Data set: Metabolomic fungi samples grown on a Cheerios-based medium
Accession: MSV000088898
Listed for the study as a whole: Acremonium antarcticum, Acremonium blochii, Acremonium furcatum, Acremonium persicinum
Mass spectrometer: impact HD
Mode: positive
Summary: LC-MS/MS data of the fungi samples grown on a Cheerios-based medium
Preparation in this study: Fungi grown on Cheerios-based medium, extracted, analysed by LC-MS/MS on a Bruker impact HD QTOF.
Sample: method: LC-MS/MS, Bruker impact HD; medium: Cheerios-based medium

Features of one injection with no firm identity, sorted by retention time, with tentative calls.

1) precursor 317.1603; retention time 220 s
TOP, >50%: m/z 175.039 [C10H7O3+],205.049
HIGH, 15-50%: m/z 119.049 [C8H7O+],193.049,273.112
MID, 4-15%: m/z 91.055,95.048 [C6H7O+],147.044 [C9H7O2+],149.060 [C9H9O2+],176.042,206.054,245.082,283.096,301.107
Best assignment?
Tentative composition C16H21N4O3+. The call may need more than this one scan.

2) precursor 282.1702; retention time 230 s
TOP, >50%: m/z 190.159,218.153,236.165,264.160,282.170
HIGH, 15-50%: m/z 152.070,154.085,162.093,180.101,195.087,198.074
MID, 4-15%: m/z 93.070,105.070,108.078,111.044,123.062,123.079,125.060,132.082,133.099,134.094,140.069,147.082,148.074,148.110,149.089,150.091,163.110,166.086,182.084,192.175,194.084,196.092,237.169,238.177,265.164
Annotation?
Composition C15H24NO4+; not identified further.

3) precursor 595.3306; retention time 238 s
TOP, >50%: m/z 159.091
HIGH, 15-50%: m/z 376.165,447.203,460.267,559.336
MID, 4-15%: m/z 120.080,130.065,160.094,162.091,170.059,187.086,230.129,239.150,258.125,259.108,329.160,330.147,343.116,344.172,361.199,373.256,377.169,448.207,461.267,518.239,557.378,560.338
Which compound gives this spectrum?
By mass alone: 159.091 C10H11N2+, 130.065 C9H8N+, 120.080 C8H10N+.

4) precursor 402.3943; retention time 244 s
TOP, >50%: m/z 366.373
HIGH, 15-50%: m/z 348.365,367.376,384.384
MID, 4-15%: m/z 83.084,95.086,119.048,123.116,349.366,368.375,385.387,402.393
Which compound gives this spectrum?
Likely formula C24H51NO3 ([M+H]+, ion C24H52NO3+).

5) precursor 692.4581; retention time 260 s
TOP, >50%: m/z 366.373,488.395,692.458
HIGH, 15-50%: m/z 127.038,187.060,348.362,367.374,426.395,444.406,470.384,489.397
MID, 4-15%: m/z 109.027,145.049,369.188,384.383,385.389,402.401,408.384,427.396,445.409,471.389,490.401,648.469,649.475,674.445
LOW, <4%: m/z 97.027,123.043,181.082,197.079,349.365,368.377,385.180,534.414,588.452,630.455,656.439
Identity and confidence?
By mass alone: 145.049 C6H9O4+, 127.038 C6H7O3+.

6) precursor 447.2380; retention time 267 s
TOP, >50%: m/z 207.064 [C11H11O4+]
HIGH, 15-50%: m/z 208.066,273.113,329.137 [C19H21O5+],347.148 [C19H23O6+]
MID, 4-15%: m/z 81.070 [C6H9+],99.044 [C5H7O2+],107.086,109.064 [C7H9O+],109.099,121.100 [C9H13+],123.116 [C9H15+],131.047,135.082,135.117 [C10H15+],137.095 [C9H13O+],149.057,151.071,177.055,209.075,217.156,219.065 [C12H11O4+],231.065 [C13H11O4+],233.084,243.106,245.076,247.098,249.104,259.098,263.126 [C15H19O4+],269.191,301.144,348.150,411.214 [C25H31O5+],412.215,429.231
What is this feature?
Likely formula C25H34O7 ([M+H]+, ion C25H35O7+).

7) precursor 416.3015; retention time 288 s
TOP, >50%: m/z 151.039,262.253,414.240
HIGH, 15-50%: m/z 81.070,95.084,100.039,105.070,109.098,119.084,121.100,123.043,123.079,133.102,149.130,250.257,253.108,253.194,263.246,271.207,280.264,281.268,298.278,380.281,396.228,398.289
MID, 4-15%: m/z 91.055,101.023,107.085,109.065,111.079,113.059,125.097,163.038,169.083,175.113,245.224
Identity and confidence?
Mass differences fit H2O to 398.289. By mass alone: 107.085 C8H11+, 105.070 C8H9+, 101.023 C4H5O3+, 100.039 C4H6NO2+, 91.055 C7H7+, 81.070 C6H9+.

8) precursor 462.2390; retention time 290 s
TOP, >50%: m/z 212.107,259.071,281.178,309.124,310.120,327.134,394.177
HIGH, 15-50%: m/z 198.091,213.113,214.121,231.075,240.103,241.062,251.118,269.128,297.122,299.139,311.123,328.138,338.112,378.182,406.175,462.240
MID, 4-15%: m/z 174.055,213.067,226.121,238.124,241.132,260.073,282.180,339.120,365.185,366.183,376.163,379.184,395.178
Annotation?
Likely formula C27H31N3O4 ([M+H]+, ion C27H32N3O4+).

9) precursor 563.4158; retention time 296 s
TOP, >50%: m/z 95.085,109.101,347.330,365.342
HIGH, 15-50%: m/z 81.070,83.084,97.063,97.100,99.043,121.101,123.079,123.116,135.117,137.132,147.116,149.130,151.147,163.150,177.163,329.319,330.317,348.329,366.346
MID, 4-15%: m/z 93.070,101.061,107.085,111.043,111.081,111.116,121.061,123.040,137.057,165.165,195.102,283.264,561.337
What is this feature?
By mass alone: 151.147 C11H19+, 147.116 C11H15+, 137.132 C10H17+, 123.116 C9H15+, 121.101 C9H13+, 111.116 C8H15+, 111.043 C6H7O2+, 109.101 C8H13+, 107.085 C8H11+, 95.085 C7H11+, 81.070 C6H9+.

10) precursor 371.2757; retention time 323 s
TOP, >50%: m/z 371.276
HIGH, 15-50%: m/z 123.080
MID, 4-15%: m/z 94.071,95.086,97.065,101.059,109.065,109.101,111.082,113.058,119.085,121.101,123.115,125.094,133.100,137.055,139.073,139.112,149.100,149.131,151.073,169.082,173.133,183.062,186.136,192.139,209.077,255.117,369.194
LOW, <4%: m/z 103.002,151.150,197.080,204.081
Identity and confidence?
By mass alone: 133.100 C10H13+, 119.085 C9H11+, 109.101 C8H13+, 109.065 C7H9O+, 103.002 C3H3O4+, 97.065 C6H9O+.

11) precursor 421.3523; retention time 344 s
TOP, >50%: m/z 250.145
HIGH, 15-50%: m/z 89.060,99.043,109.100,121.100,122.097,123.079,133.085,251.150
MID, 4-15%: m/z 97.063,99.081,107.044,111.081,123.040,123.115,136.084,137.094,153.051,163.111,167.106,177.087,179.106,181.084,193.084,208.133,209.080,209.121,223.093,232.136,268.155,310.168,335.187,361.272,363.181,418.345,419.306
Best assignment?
By mass alone: 163.111 C11H15O+, 89.060 C4H9O2+.

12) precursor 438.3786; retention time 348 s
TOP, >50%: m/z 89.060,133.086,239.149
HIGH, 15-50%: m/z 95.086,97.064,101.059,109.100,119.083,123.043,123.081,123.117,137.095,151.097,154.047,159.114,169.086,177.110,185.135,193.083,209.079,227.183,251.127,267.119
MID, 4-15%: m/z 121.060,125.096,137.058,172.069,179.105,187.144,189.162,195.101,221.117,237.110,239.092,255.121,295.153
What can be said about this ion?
Tentative composition C23H52NO6+.

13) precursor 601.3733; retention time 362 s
TOP, >50%: m/z 267.123 [C14H19O5+],323.185 [C18H27O5+]
HIGH, 15-50%: m/z 163.111 [C11H15O+],415.174 [C23H27O7+],527.301
MID, 4-15%: m/z 101.058,107.049 [C7H7O+],113.057,123.042,137.057,149.060 [C9H9O2+],161.081 [C7H13O4+],164.114,179.105 [C11H15O2+],181.082,183.061,195.101 [C11H15O3+],197.078,209.079,219.175,223.096 [C12H15O4+],255.122 [C13H19O5+],268.125,295.117 [C15H19O6+],295.149,312.147,313.161,324.189,325.167,329.155,341.157,351.180 [C19H27O6+],416.180,433.186 [C23H29O8+],471.238 [C27H35O7+],528.303
Which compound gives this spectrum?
Likely formula C35H52O8 ([M+H]+, ion C35H53O8+).
Ranked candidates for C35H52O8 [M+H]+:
- CC(C)(C)c1cc(CCC(=O)OCC(CO)(CO)COC(=O)CCc2cc(C(C)(C)C)c(O)c(C(C)(C)C)c2)ccc1O (in silico) 12%
- other 88%

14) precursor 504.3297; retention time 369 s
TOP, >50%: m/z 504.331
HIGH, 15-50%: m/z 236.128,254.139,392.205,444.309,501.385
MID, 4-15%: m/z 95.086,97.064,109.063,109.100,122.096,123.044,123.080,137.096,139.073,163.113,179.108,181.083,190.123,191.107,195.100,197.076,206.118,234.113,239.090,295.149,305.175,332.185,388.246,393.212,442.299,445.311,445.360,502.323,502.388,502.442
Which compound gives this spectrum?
Tentative composition C27H47NNaO6+.

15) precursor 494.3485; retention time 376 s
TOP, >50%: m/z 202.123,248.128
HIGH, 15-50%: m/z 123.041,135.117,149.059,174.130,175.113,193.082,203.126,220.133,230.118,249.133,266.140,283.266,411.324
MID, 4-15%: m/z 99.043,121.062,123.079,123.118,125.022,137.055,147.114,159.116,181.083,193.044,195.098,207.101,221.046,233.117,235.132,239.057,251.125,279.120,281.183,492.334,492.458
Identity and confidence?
Tentative composition C28H48NO6+. Another ion of the same compound would help confirm this.
